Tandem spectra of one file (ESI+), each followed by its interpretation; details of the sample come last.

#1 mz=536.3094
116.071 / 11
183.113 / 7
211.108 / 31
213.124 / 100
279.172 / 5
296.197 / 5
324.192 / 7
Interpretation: Best ion formula, uncertain: C26H42N5O7+. This ion alone may not settle the call. (p = 0.53). Retention time: 133 s.
Fragment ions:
116.071 C5H10NO2+
183.113 C9H15N2O2+
211.108 C10H15N2O3+
213.124 C10H17N2O3+
279.172 C15H23N2O3+
296.197 C15H26N3O3+
324.192 C16H26N3O4+

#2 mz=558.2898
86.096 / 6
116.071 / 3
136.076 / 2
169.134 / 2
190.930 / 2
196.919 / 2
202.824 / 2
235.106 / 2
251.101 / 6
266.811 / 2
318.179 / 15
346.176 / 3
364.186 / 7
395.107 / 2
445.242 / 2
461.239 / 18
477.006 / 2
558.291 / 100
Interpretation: Best ion formula, uncertain: C26H41N5NaO7+. This ion alone may not settle the call. (p = 0.87). Retention time: 134 s.
Fragment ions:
86.096 C5H12N+
116.071 C5H10NO2+
136.076 C8H10NO+
169.134 C9H17N2O+
235.106 C10H16N2NaO3+
251.101 C10H16N2NaO4+
445.242 C21H34N4NaO5+
558.291 precursor

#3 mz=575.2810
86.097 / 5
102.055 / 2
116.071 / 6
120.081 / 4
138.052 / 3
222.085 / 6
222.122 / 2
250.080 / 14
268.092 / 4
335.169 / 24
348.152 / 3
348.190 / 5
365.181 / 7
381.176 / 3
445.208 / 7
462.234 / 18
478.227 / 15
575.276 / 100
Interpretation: Candidate ion formulas, none certain: C26H43N2O12+ (score 0.16, explains 95%). Low-mass fragments fit 120.081 C8H10N+, 116.071 C5H10NO2+, 102.055 C4H8NO2+, 86.097 C5H12N+. Often a marker: 86.097 (leucine or isoleucine immonium); isomers are possible. Retention time: 134 s.

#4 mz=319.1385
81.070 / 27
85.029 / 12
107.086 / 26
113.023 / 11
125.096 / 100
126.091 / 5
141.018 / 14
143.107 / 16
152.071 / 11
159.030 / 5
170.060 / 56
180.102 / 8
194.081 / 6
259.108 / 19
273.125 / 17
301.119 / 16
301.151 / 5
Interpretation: Ion formula C14H23O8+; adduct and structure open. A better scan would help confirm this. (p = 0.95). Retention time: 135 s.
Fragment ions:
81.070 C6H9+
85.029 C4H5O2+
107.086 C8H11+
113.023 C5H5O3+
125.096 C8H13O+
141.018 C6H5O4+
143.107 C8H15O2+
159.030 C6H7O5+

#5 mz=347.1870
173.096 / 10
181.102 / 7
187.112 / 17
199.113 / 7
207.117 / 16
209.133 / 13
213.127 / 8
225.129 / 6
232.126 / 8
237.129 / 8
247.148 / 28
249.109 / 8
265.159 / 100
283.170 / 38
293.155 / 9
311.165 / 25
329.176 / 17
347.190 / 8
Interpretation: Best ion formula, uncertain: C20H27O5+. (p = 0.88). Retention time: 136 s.
Fragment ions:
173.096 C12H13O+
181.102 C14H13+
187.112 C13H15O+
199.113 C14H15O+
209.133 C16H17+
213.127 C15H17O+
225.129 C16H17O+
237.129 C17H17O+
247.148 C19H19+
265.159 C19H21O+ loss of CH6O4
283.170 C19H23O2+ loss of CH2O2 + H2O
293.155 C20H21O2+ loss of 3 H2O
311.165 C20H23O3+ loss of 2 H2O
329.176 C20H25O4+ loss of H2O

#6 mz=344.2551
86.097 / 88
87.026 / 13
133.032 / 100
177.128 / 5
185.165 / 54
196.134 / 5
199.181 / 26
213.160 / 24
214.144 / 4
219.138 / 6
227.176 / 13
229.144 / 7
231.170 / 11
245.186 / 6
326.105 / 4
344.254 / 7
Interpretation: Likely formula C17H33N3O4 ([M+H]+, ion C17H34N3O4+). Class: Polypeptides. (p = 0.92). Retention time: 136 s.
Fragment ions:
86.097 C5H12N+
177.128 C12H17O+
185.165 C10H21N2O+
196.134 C11H18NO2+
199.181 C11H23N2O+
213.160 C11H21N2O2+
214.144 C11H20NO3+
219.138 C14H19O2+
227.176 C12H23N2O2+
229.144 C12H21O4+
231.170 C11H23N2O3+
245.186 C12H25N2O3+ loss of C5H9NO
344.254 precursor

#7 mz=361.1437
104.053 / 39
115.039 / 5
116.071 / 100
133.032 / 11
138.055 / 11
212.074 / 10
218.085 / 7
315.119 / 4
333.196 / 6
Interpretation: Candidate ion formulas, none certain: C15H25N2O6S+ (score 0.27, explains 83%). Low-mass fragments fit 116.071 C5H10NO2+. Retention time: 136 s.

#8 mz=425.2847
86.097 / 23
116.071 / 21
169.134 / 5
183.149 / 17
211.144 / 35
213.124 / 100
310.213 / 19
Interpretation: Candidate ion formulas, none certain: C23H41N2O3S+ (score 0.13, explains 85%). Low-mass fragments fit 116.071 C5H10NO2+, 86.097 C5H12N+. Often a marker: 86.097 (leucine or isoleucine immonium); isomers are possible. Retention time: 136 s.

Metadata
Species: Mus musculus
MS platform: Q Exactive
Sample: material: feces
Title: IHCair BSH mouse fecal QE
